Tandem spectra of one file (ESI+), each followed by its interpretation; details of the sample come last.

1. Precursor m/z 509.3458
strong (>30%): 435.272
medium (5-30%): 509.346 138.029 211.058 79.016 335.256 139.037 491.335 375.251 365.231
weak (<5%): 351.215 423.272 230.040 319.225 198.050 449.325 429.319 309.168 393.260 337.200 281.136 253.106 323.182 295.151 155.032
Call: Best ion formula, uncertain: C27H50NaO7+. It comes off at 7.6 min.
Peaks:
  m/z 79.016 C3H4NaO+
  m/z 139.037 C5H8NaO3+
  m/z 211.058 C8H12NaO5+
  m/z 335.256 C19H36NaO3+
  m/z 351.215 C18H32NaO5+
  m/z 365.231 C19H34NaO5+
  m/z 375.251 C21H36NaO4+
  m/z 435.272 C23H40NaO6+ (loss of C4H10O)
  m/z 491.335 C27H48NaO6+ (loss of H2O)
  m/z 509.346 C27H50NaO7+ precursor

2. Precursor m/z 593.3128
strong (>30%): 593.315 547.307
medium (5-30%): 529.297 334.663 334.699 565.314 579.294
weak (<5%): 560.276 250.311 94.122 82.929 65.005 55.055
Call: Losses from the precursor: CH2O2 to 547.307, CH2O2 + H2O to 529.297. Fragments with one fitting formula: 55.055 C4H7+. Tentative formulas, best first: C35H45O8+ (59% of fragment height). It comes off at 6.9 min.

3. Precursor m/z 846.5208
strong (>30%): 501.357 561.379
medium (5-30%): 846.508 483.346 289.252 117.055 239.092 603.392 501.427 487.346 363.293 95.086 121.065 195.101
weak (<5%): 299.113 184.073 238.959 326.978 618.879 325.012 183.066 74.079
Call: Fragments with one fitting formula: 117.055 C5H9O3+, 95.086 C7H11+. It comes off at 7.6 min.

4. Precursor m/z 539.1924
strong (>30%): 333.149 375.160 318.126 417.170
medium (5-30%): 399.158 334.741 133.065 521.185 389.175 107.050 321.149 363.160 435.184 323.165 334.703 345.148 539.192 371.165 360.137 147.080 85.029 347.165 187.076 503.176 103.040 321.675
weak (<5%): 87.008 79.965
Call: Losses from the precursor: C6H8O6 to 363.160. Fragments with one fitting formula: 107.050 C7H7O+, 103.040 C4H7O3+, 85.029 C4H5O2+. Tentative formulas, best first: C30H27N4O6+ (91% of fragment height). It comes off at 6.2 min.

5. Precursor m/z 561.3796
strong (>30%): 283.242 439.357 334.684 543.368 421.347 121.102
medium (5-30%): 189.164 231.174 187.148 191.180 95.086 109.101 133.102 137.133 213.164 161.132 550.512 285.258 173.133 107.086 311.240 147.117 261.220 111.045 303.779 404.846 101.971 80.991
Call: C33H53O7+; most likely C33H52O7 as [M+H]+. No structure assigned. It comes off at 6.7 min.
Peaks:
  m/z 95.086 C7H11+
  m/z 107.086 C8H11+
  m/z 109.101 C8H13+
  m/z 111.045 C6H7O2+
  m/z 121.102 C9H13+
  m/z 133.102 C10H13+
  m/z 137.133 C10H17+
  m/z 147.117 C11H15+
  m/z 161.132 C12H17+
  m/z 173.133 C13H17+
  m/z 187.148 C14H19+
  m/z 189.164 C14H21+
  m/z 191.180 C14H23+
  m/z 213.164 C16H21+
  m/z 231.174 C16H23O+
  m/z 283.242 C21H31+
  m/z 285.258 C21H33+
  m/z 421.347 C30H45O+
  m/z 439.357 C30H47O2+
  m/z 543.368 C33H51O6+ (loss of H2O)

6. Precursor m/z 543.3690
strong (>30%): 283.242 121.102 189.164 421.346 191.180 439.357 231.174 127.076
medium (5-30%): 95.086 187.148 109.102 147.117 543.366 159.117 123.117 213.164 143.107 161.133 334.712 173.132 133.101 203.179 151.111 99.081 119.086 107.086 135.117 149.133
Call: Best ion formula, uncertain: C33H51O6+. This scan alone may not settle the call. It comes off at 6.6 min.
Peaks:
  m/z 95.086 C7H11+
  m/z 99.081 C6H11O+
  m/z 107.086 C8H11+
  m/z 109.102 C8H13+
  m/z 119.086 C9H11+
  m/z 121.102 C9H13+
  m/z 123.117 C9H15+
  m/z 127.076 C7H11O2+
  m/z 133.101 C10H13+
  m/z 135.117 C10H15+
  m/z 143.107 C8H15O2+
  m/z 147.117 C11H15+
  m/z 149.133 C11H17+
  m/z 151.111 C10H15O+
  m/z 159.117 C12H15+
  m/z 161.133 C12H17+
  m/z 173.132 C13H17+
  m/z 187.148 C14H19+
  m/z 189.164 C14H21+
  m/z 191.180 C14H23+
  m/z 203.179 C15H23+
  m/z 213.164 C16H21+
  m/z 231.174 C16H23O+
  m/z 283.242 C21H31+
  m/z 421.346 C30H45O+
  m/z 439.357 C30H47O2+
  m/z 543.366 C33H51O6+ precursor

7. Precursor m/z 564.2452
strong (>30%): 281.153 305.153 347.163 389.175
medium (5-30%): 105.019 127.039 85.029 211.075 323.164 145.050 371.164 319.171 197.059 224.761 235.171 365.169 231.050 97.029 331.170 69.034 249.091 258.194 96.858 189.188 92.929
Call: Fragments with one fitting formula: 127.039 C6H7O3+, 105.019 C3H5O4+, 97.029 C5H5O2+, 85.029 C4H5O2+, 69.034 C4H5O+. It comes off at 5.8 min.

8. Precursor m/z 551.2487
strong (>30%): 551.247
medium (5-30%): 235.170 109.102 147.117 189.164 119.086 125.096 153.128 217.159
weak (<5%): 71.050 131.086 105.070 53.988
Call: Best ion formula, uncertain: C28H39O11+. It comes off at 5.8 min.
Peaks:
  m/z 71.050 C4H7O+
  m/z 105.070 C8H9+
  m/z 109.102 C8H13+
  m/z 119.086 C9H11+
  m/z 125.096 C8H13O+
  m/z 131.086 C10H11+
  m/z 147.117 C11H15+
  m/z 153.128 C10H17O+
  m/z 189.164 C14H21+
  m/z 217.159 C15H21O+
  m/z 235.170 C15H23O2+
  m/z 551.247 C28H39O11+ precursor

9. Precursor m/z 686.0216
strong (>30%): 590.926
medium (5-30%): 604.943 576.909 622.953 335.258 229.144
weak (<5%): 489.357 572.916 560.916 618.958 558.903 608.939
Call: Reads as inorganic or metal-containing ion. It comes off at 7.4 min.

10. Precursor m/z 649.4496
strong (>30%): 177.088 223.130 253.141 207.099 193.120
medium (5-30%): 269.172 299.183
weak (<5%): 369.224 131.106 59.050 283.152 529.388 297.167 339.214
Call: Best ion formula, uncertain: C32H66NaO11+. Another ion of the same compound would help confirm this. It comes off at 7.5 min.
Peaks:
  m/z 59.050 C3H7O+
  m/z 131.106 C7H15O2+
  m/z 269.172 C13H26NaO4+
  m/z 299.183 C14H28NaO5+

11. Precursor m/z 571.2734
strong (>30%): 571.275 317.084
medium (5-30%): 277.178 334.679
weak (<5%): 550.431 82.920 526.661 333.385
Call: Best ion formula, uncertain: C26H44NaO12+. It comes off at 5.8 min.
Peaks:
  m/z 277.178 C15H26NaO3+
  m/z 317.084 C11H18NaO9+
  m/z 571.275 C26H44NaO12+ precursor

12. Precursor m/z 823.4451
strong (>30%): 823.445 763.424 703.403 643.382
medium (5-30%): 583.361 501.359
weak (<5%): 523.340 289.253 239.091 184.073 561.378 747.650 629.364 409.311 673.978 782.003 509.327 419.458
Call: C41H68NaO15+; most likely C41H68O15 as [M+Na]+. No structure assigned. Another ion of the same compound would help confirm this. It comes off at 7.5 min.
Peaks:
  m/z 289.253 C20H33O+
  m/z 501.359 C31H49O5+
  m/z 523.340 C31H48NaO5+
  m/z 583.361 C33H52NaO7+
  m/z 643.382 C35H56NaO9+
  m/z 763.424 C39H64NaO13+ (loss of C2H4O2)
  m/z 823.445 C41H68NaO15+ precursor

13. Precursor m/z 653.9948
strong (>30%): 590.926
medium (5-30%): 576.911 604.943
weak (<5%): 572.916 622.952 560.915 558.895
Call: Reads as inorganic or metal-containing ion. It comes off at 7.7 min.

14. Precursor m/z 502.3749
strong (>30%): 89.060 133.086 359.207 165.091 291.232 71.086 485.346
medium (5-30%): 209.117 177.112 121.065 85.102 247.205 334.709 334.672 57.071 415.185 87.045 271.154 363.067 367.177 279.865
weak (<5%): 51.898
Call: [M+NH4]+ of C27H48O7; a weak lead is CCCCCCCCCc1ccc(OCCOCCOCCOCCOCCOCCO)cc1 or something close to it. Likely class: Benzene and substituted derivatives. It comes off at 7.3 min.
Candidates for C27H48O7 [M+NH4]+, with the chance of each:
  CCCCCCC(C)(C)c1ccc(OCCOCCOCCOCCOCCOCCO)cc1 0.21
  CCCCCCCCCc1ccc(OCCOCCOCCOCCOCCOCCO)cc1 0.14
  something else 0.65
Peaks:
  m/z 57.071 C4H9+
  m/z 71.086 C5H11+
  m/z 85.102 C6H13+
  m/z 87.045 C4H7O2+
  m/z 121.065 C8H9O+
  m/z 165.091 C10H13O2+
  m/z 209.117 C12H17O3+
  m/z 247.205 C17H27O+
  m/z 271.154 C14H23O5+
  m/z 359.207 C18H31O7+
  m/z 485.346 C27H49O7+ (loss of NH3)

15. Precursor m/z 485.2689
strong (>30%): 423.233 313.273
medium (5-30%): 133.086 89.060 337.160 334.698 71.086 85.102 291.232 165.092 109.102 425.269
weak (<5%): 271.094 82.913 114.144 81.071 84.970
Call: Fragments with one fitting formula: 165.092 C10H13O2+, 109.102 C8H13+, 89.060 C4H9O2+, 85.102 C6H13+, 71.086 C5H11+. It comes off at 7.3 min.

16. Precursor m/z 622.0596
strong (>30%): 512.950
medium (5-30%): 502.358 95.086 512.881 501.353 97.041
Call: Fragments with one fitting formula: 97.041 C4H5N2O+, 95.086 C7H11+. Tentative formulas, best first: C22H14F2N7O13+ (62% of fragment height). The first would be C22H13F2N7O13 as [M+H]+. It comes off at 7.6 min.

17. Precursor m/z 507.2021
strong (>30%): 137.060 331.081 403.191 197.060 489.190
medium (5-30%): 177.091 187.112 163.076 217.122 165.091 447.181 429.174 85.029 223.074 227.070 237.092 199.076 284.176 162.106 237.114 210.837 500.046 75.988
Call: Best ion formula, uncertain: C29H31O8+. It comes off at 5.8 min.
Peaks:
  m/z 85.029 C4H5O2+
  m/z 137.060 C8H9O2+
  m/z 163.076 C10H11O2+
  m/z 165.091 C10H13O2+
  m/z 177.091 C11H13O2+
  m/z 187.112 C13H15O+
  m/z 197.060 C13H9O2+
  m/z 199.076 C13H11O2+
  m/z 217.122 C14H17O2+
  m/z 227.070 C14H11O3+
  m/z 237.092 C16H13O2+
  m/z 331.081 C17H15O7+
  m/z 403.191 C26H27O4+
  m/z 447.181 C27H27O6+ (loss of C2H4O2)
  m/z 489.190 C29H29O7+ (loss of H2O)

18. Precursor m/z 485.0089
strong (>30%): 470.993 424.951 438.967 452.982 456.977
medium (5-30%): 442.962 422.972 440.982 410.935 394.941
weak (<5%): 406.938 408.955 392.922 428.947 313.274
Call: Reads as inorganic or metal-containing ion. It comes off at 7.4 min.

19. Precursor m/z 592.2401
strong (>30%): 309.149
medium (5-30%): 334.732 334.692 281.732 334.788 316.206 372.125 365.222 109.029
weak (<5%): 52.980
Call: Fragments with one fitting formula: 109.029 C6H5O2+. Tentative formulas, best first: C29H38NO12+ (57% of fragment height). It comes off at 6.2 min.

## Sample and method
Organism or sample type: Betula populifolia
Mass spectrometer: Orbitrap Fusion
Sample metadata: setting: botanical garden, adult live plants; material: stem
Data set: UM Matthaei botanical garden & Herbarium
Tags: Plant peptides
